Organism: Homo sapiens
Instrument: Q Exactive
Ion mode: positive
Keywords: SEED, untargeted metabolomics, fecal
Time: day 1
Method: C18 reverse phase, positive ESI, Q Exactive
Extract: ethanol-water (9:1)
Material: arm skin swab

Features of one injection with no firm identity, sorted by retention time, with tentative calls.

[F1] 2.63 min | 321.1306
59.0497:4[C3H7O+] 69.0702:3[C5H9+] 79.0545:7[C6H7+] 81.0701:13[C6H9+] 85.0649:3[C5H9O+] 93.0700:5[C7H9+] 95.0492:4[C6H7O+] 95.0857:9[C7H11+] 97.0650:4[C6H9O+] 99.0441:4[C5H7O2+] 99.0806:5[C6H11O+] 105.0336:4[C7H5O+] 105.0705:3[C8H9+] 107.0853:4[C8H11+] 109.0648:4[C7H9O+] 109.1012:3[C8H13+] 110.0602:5 117.0546:3[C5H9O3+] 121.1012:7[C9H13+] 123.0417:9[C5H8NaO2+] 123.0805:40[C8H11O+] 124.0840:4 125.0960:5[C8H13O+] 127.0755:4[C7H11O2+] 133.1015:3[C10H13+] 141.0912:6[C8H13O2+] 143.0707:3[C7H11O3+] 149.0604:3[C9H9O2+] 149.0964:3[C10H13O+] 151.1118:3[C10H15O+] 167.1069:9[C10H15O2+] 183.1018:15[C10H15O3+] 185.1180:3[C10H17O3+] 189.1124:5[C9H17O4+] 303.1589:3 321.1310:100[C15H22NaO6+ precursor]
Interpretation: Ion C15H22NaO6+, likely [M+Na]+ of C15H22O6; structure open. (p = 0.80)

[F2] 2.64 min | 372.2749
81.0702:11[C6H9+] 83.0858:13[C6H11+] 93.0700:13[C7H9+] 95.0856:12[C7H11+] 97.1014:11[C7H13+] 99.0442:56[C5H7O2+] 101.0599:14[C5H9O2+] 107.0857:18[C8H11+] 109.0651:14[C7H9O+] 109.1012:12[C8H13+] 111.0441:12[C6H7O2+] 111.0805:14[C7H11O+] 123.0804:15[C8H11O+] 125.0961:25[C8H13O+] 127.0753:16[C7H11O2+] 133.1010:16[C10H13+] 135.0804:37[C9H11O+] 137.0962:16[C9H13O+] 141.0908:12[C8H13O2+] 143.0706:12[C7H11O3+] 143.1069:19[C8H15O2+] 145.1013:14[C11H13+] 147.1170:40[C11H15+] 149.0599:70[C9H9O2+] 149.0961:12[C10H13O+] 153.0910:12[C9H13O2+] 215.1435:25 221.1177:19 233.1536:13 255.1741:13[C18H23O+] 273.1848:79[C18H25O2+ (C2H13NO3 lost)] 274.1877:16 291.1951:100[C18H27O3+ (C2H11NO2 lost)] 292.1988:20 309.1689:12 309.2058:15[C18H29O4+ (C2H9NO lost)]
Interpretation: Ion C20H38NO5+, likely [M+NH4]+ of C20H34O5; structure open. This scan alone may not settle the call. (p = 0.78)

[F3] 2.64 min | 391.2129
57.0705:3[C4H9+] 59.0497:6[C3H7O+] 71.0495:2[C4H7O+] 71.0859:6[C5H11+] 81.0702:3[C6H9+] 83.0494:3[C5H7O+] 85.0650:2[C5H9O+] 93.0701:2[C7H9+] 95.0493:3[C6H7O+] 95.0857:3[C7H11+] 97.1012:3[C7H13+] 99.0442:3[C5H7O2+] 101.0599:2[C5H9O2+] 107.0856:4[C8H11+] 109.0648:3[C7H9O+] 109.1013:3[C8H13+] 123.0804:4[C8H11O+] 125.0962:7[C8H13O+] 135.0806:3[C9H11O+] 137.0600:2[C8H9O2+] 137.0964:2[C9H13O+] 143.1065:3[C8H15O2+] 149.0236:38[C8H5O3+] 149.0960:2[C10H13O+] 150.0270:3 153.0910:3[C9H13O2+] 155.1069:3[C9H15O2+] 167.0340:5[C8H7O4+] 167.0702:5[C9H11O3+] 189.1124:3[C9H17O4+] 227.1279:4[C12H19O4+] 245.1376:3[C12H21O5+] 251.1255:10 373.2000:8[C22H29O5+ (H2O lost)] 374.2038:2 391.2108:100[C22H31O6+ precursor]
Interpretation: Ion C22H31O6+, likely [M+H]+ of C22H30O6; structure open. This scan alone may not settle the call. (p = 0.74)

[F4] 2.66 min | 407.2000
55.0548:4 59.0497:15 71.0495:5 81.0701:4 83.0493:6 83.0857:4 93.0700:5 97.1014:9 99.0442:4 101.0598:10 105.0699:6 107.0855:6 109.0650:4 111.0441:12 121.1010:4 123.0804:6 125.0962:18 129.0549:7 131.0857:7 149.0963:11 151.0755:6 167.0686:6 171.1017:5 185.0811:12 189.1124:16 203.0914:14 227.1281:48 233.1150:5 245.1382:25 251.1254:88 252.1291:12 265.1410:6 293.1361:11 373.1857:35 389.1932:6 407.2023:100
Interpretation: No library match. No formula scored well. Small ions: 149.0963 C10H13O+, 131.0857 C10H11+, 129.0549 C6H9O3+, 107.0855 C8H11+, 105.0699 C8H9+, 97.1014 C7H13+, 93.0700 C7H9+, 71.0495 C4H7O+, 59.0497 C3H7O+.

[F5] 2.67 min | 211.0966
95.0492:3 99.0442:3 105.0337:56[C7H5O+] 106.0370:5 133.1013:2 149.0599:100[C9H9O2+ (C2H6O2 lost)] 150.0633:11
Interpretation: [M+H]+ of C11H14O4; a weak lead is 2-(2-Hydroxyethoxy)ethyl benzoate, O=C(OCCOCCO)c1ccccc1 or something close to it. (p = 0.52).
Chance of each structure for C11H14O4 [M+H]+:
- 44% 2-(2-Hydroxyethoxy)ethyl benzoate, O=C(OCCOCCO)c1ccccc1
- 56% other

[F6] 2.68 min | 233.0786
55.0549:5[C4H7+] 56.9654:7 57.0340:12[C3H5O+] 57.0705:2[C4H9+] 59.0497:5[C3H7O+] 67.0547:2[C5H7+] 69.0703:5[C5H9+] 71.0496:1[C4H7O+] 81.0701:7[C6H9+] 93.0698:4[C7H9+] 95.0858:8[C7H11+] 97.0648:2[C6H9O+] 99.0440:2[C5H7O2+] 105.0336:2[C7H5O+] 105.0698:3[C8H9+] 109.1013:3[C8H13+] 119.0856:3[C9H11+] 123.0805:3[C8H11O+] 131.0858:3[C10H11+] 133.0517:1 133.1010:3 137.0958:2[C9H13O+ (C2HNaO3 lost)] 145.1008:2 155.1070:3 175.1122:3 184.0934:3 187.0279:5 191.0833:3 192.0912:3 193.0994:4 200.0884:4 201.0961:6 202.1042:3 215.1434:4 229.0746:3 233.0787:100[C11H14NaO4+ precursor]
Interpretation: Ion C11H14NaO4+, likely [M+Na]+ of C11H14O4; structure open. (p = 0.73).
Chance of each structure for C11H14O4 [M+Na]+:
- 8% COc1ccc(CCC(=O)O)cc1OC
- 3% CC12C(=O)OC(=O)C1(C)C1CCCC2O1
- 89% other

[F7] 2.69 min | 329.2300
71.0496:52[C4H7O+] 81.0702:50[C6H9+] 85.0650:35[C5H9O+] 93.0700:56[C7H9+] 95.0857:77[C7H11+] 99.0442:58[C5H7O2+] 99.0805:35[C6H11O+] 105.0700:36[C8H9+] 107.0857:55[C8H11+] 109.0648:38[C7H9O+] 109.1013:53[C8H13+] 119.0857:39[C9H11+] 121.1013:66[C9H13+] 123.0805:93[C8H11O+] 125.0962:65[C8H13O+] 127.0753:50[C7H11O2+] 127.1118:85[C8H15O+] 131.0340:44[C5H7O4+] 131.0855:45[C10H11+] 133.1013:40[C10H13+] 141.0913:47[C8H13O2+] 145.0649:36[C10H9O+] 146.0681:50 149.0963:66[C10H13O+] 155.1069:90[C9H15O2+] 163.0757:98[C10H11O2+] 164.0791:78 169.0861:50[C9H13O3+] 189.1275:64 209.1176:100 211.1689:50[C13H23O2+] 275.2003:70[C18H27O2+ (3 H2O lost)] 277.1796:35[C17H25O3+ (CH8O2 lost)] 293.2107:49[C18H29O3+ (2 H2O lost)] 295.1902:90[C17H27O4+ (CH6O lost)] 313.1639:39
Interpretation: Ion C18H33O5+, likely [M+H]+ of C18H32O5; structure open. This scan alone may not settle the call. (p = 0.73)

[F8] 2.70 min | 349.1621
55.0548:2[C4H7+] 59.0497:2[C3H7O+] 67.0546:2[C5H7+] 69.0703:1[C5H9+] 79.0545:1[C6H7+] 81.0701:3[C6H9+] 83.0494:3[C5H7O+] 83.0857:1[C6H11+] 85.0650:2[C5H9O+] 93.0700:3[C7H9+] 95.0492:2[C6H7O+] 95.0856:2[C7H11+] 97.0649:2[C6H9O+] 99.0442:2[C5H7O2+] 99.0804:1[C6H11O+] 105.0700:2[C8H9+] 107.0855:3[C8H11+] 109.0650:2[C7H9O+] 109.1012:2[C8H13+] 111.0806:1[C7H11O+] 119.0858:2[C9H11+] 121.1012:2[C9H13+] 123.0805:2[C8H11O+] 125.0596:2[C7H9O2+] 125.0963:2[C8H13O+] 133.1012:2[C10H13+] 135.0811:1[C9H11O+] 137.0961:1[C9H13O+] 143.0705:6[C7H11O3+] 145.1014:2[C11H13+] 149.0598:1[C9H9O2+] 165.0913:2[C10H13O2+] 183.1020:2[C10H15O3+] 207.0996:3[C10H16NaO3+] 249.1475:1 349.1623:100[C17H26NaO6+ precursor]
Interpretation: Ion C17H26NaO6+, likely [M+Na]+ of C17H26O6; structure open. (p = 0.74)

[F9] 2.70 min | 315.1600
71.0495:6[C4H7O+] 81.0702:2 95.0857:2 99.0442:20[C5H7O2+] 105.0336:14[C7H5O+] 107.0493:52[C7H7O+] 108.0525:4 133.0649:34[C9H9O+] 134.0684:3 149.0600:100[C9H9O2+] 150.0633:10 155.1066:3 159.0806:4 173.0964:2 177.0914:3 191.1068:4 195.1020:2 263.1638:2 281.1742:5 299.1490:5
Interpretation: [M+H]+ of C19H22O4; probably Platyphyllonol, O=C(CCc1ccc(O)cc1)CC(O)CCc1ccc(O)cc1 or a near isomer. (p = 0.79).
Chance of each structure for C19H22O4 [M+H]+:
- 38% Platyphyllonol, O=C(CCc1ccc(O)cc1)CC(O)CCc1ccc(O)cc1
- 62% other

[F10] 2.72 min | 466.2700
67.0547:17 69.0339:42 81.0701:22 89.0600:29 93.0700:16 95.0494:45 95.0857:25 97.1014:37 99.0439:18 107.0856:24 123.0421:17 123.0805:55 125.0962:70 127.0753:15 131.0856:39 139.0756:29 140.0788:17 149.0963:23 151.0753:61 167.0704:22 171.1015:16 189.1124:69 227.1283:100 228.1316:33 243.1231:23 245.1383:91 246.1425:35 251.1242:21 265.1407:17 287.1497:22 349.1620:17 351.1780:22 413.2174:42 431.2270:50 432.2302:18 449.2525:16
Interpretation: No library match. No formula scored well. Small ions: 131.0856 C10H11+, 107.0856 C8H11+, 97.1014 C7H13+, 95.0857 C7H11+, 95.0494 C6H7O+, 93.0700 C7H9+, 89.0600 C4H9O2+, 81.0701 C6H9+, 69.0339 C4H5O+, 67.0547 C5H7+. Possible markers: 89.0600 (polyethylene glycol unit).

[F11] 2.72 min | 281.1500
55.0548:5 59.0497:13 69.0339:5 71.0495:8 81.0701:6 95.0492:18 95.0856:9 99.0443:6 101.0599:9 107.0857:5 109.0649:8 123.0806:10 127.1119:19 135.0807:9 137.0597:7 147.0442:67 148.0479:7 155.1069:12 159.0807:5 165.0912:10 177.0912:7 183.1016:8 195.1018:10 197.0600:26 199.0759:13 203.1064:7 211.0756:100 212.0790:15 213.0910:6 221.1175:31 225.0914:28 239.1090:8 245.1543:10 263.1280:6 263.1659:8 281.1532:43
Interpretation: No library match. Tentative formulas, best first: C14H21N2O4+ 0.10. Small ions: 155.1069 C9H15O2+, 135.0807 C9H11O+, 107.0857 C8H11+, 101.0599 C5H9O2+, 99.0443 C5H7O2+, 95.0856 C7H11+, 81.0701 C6H9+, 71.0495 C4H7O+, 69.0339 C4H5O+, 59.0497 C3H7O+, 55.0548 C4H7+.

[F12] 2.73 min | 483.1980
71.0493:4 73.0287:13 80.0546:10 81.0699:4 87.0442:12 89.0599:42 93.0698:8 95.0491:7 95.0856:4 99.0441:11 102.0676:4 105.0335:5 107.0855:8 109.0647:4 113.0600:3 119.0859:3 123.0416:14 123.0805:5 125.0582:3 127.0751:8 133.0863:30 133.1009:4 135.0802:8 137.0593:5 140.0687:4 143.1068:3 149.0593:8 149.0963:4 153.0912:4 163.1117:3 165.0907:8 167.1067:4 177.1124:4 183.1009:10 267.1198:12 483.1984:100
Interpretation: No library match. Tentative formulas, best first: C25H32NaO8+ 0.12. Small ions: 133.1009 C10H13+, 133.0863 C6H13O3+, 119.0859 C9H11+, 113.0600 C6H9O2+, 107.0855 C8H11+, 95.0856 C7H11+, 93.0698 C7H9+, 89.0599 C4H9O2+, 87.0442 C4H7O2+, 81.0699 C6H9+, 73.0287 C3H5O2+, 71.0493 C4H7O+. Possible markers: 133.0863 (polyethylene glycol unit), 89.0599 (polyethylene glycol unit).

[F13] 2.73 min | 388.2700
55.0548:33[C4H7+] 59.0610:30 69.0704:34[C5H9+] 71.0495:40[C4H7O+] 81.0701:35[C6H9+] 83.0494:52[C5H7O+] 83.0858:92[C6H11+] 93.0700:44[C7H9+] 95.0494:35[C6H7O+] 95.0856:50[C7H11+] 99.0442:61[C5H7O2+] 107.0856:50[C8H11+] 109.0649:39[C7H9O+] 111.0805:65[C7H11O+] 121.1014:37[C9H13+] 123.0807:43[C8H11O+] 125.0962:67[C8H13O+] 127.0755:30[C7H11O2+] 131.0859:47[C10H11+] 137.0604:30[C8H9O2+] 139.0757:30[C8H11O2+] 143.1068:29[C8H15O2+] 149.0600:31[C9H9O2+] 149.0965:46[C10H13O+] 153.0913:31[C9H13O2+] 167.0707:52[C9H11O3+] 167.1071:33[C10H15O2+] 175.0969:56[C8H15O4+] 191.1068:29[C12H15O2+] 213.1120:36[C11H17O4+] 305.0806:30 307.1904:58[C18H27O4+ (C2H11NO2 lost)] 325.2008:45[C18H29O5+ (C2H9NO lost)] 335.2224:31[C20H31O4+ (2 H2O + NH3 lost)] 337.1058:100 338.1085:30
Interpretation: Tentative composition C20H38NO6+. This ion alone may not settle the call. (p = 0.77)

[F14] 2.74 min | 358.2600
59.0497:9[C3H7O+] 71.0495:14[C4H7O+] 81.0703:11[C6H9+] 95.0491:10[C6H7O+] 95.0857:16[C7H11+] 97.0649:14[C6H9O+] 99.0442:18[C5H7O2+] 99.0806:9[C6H11O+] 107.0855:13[C8H11+] 109.0650:15[C7H9O+] 109.1013:9[C8H13+] 111.0807:10[C7H11O+] 119.0855:11[C9H11+] 121.1014:10[C9H13+] 123.0806:17[C8H11O+] 125.0598:15[C7H9O2+] 125.0962:17[C8H13O+] 127.1118:14[C8H15O+] 135.0807:12[C9H11O+] 137.0598:16[C8H9O2+] 141.0912:12[C8H13O2+] 149.0598:11[C9H9O2+] 153.0913:15[C9H13O2+] 155.1070:17[C9H15O2+] 163.1118:9[C11H15O+] 183.1025:10[C10H15O3+] 191.1071:12[C12H15O2+] 209.1174:100 210.1208:10 277.1799:17[C17H25O3+ (C2H11NO2 lost)] 295.1900:95[C17H27O4+ (C2H9NO lost)] 296.1934:21 305.1740:14 307.0952:12 323.1856:13 358.2607:9[C19H36NO5+ precursor]
Interpretation: Ion C19H36NO5+, likely [M+NH4]+ of C19H32O5; structure open. This scan alone may not settle the call. (p = 0.80)

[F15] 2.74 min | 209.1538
69.0703:15[C5H9+] 71.0495:44[C4H7O+] 81.0701:12[C6H9+] 84.9599:100 93.0700:18[C7H9+] 95.0856:18[C7H11+] 99.0442:11[C5H7O2+] 99.0805:9[C6H11O+] 102.9704:17 105.0700:7[C8H9+] 106.0416:11[C7H6O+•] 107.0856:19[C8H11+] 109.1013:12[C8H13+] 119.0857:10[C9H11+ (C4H10O2 lost)] 121.0650:18[C8H9O+ (C5H12O lost)] 121.1013:12[C9H13+ (C4H8O2 lost)] 123.0805:11[C8H11O+ (C5H10O lost)] 123.1169:24[C9H15+ (C4H6O2 lost)] 125.0599:8[C7H9O2+ (C6H12 lost)] 125.9863:20 131.0856:8[C10H11+ (C3H10O2 lost)] 133.1013:23[C10H13+ (C3H8O2 lost)] 135.1170:10[C10H15+ (C3H6O2 lost)] 139.1118:64[C9H15O+ (C4H6O lost)] 143.9969:38 145.0517:8 145.1014:9[C11H13+ (C2H8O2 lost)] 149.0600:25 151.1120:14[C10H15O+ (C3H6O lost)] 153.0911:10[C9H13O2+ (C4H8 lost)] 163.1121:10[C11H15O+ (C2H6O lost)] 163.1484:12[C12H19+ (CH2O2 lost)] 173.1328:13[C13H17+ (2 H2O lost)] 177.0549:8 191.1432:14[C13H19O+ (H2O lost)] 209.1538:45[C13H21O2+ precursor]
Interpretation: Ion C13H21O2+, likely [M+H]+ of C13H20O2; structure open. (p = 0.75)

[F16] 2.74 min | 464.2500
55.0549:5[C4H7+] 67.0548:5[C5H7+] 81.0702:6[C6H9+] 83.0858:6[C6H11+] 85.0650:5[C5H9O+] 89.0597:6[C4H9O2+] 93.0700:12[C7H9+] 95.0858:5[C7H11+] 97.1013:15[C7H13+] 107.0857:8[C8H11+] 111.0805:14[C7H11O+] 121.0651:11[C8H9O+] 123.0805:5[C8H11O+] 125.0962:32[C8H13O+] 139.0755:81[C8H11O2+] 140.0786:7 149.0600:5[C9H9O2+] 151.0744:5 153.0912:4[C9H13O2+] 167.0705:59[C9H11O3+] 168.0737:7 171.1020:6[C9H15O3+] 185.0813:5[C9H13O4+] 189.1124:25[C9H17O4+] 227.1282:100[C12H19O4+] 228.1318:14 241.1071:28[C12H17O5+] 242.1104:5 245.1384:49[C12H21O5+] 246.1419:6 259.1175:12[C12H19O6+] 349.1629:8[C19H25O6+] 411.2013:32[C21H31O8+ (2 H2O + NH3 lost)] 412.2033:7 429.2115:37[C21H33O9+ (H2O + NH3 lost)] 430.2158:9
Interpretation: Ion C21H38NO10+, likely [M+NH4]+ of C21H34O10; structure open. This scan alone may not settle the call. (p = 0.86)
